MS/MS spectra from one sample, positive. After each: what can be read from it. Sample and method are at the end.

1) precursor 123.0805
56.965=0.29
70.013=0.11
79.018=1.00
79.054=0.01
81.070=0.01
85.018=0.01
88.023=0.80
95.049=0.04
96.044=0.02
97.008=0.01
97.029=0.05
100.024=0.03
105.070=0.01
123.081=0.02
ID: Ion C8H11O+, likely [M+H]+ of C8H10O; structure open. Much of the strong signal is not assigned to this ion. Elutes at 0.8 min.

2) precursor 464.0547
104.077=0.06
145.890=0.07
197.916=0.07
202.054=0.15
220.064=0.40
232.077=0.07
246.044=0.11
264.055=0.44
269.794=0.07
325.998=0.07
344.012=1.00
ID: No confident formula. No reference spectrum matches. Elutes at 0.8 min.

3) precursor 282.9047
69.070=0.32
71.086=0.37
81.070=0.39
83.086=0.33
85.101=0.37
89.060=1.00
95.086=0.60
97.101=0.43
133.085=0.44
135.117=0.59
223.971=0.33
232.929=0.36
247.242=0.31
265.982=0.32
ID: Low-mass fragments fit 81.070 C6H9+, 71.086 C5H11+, 69.070 C5H9+. No confident formula. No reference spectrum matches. Elutes at 2.7 min.
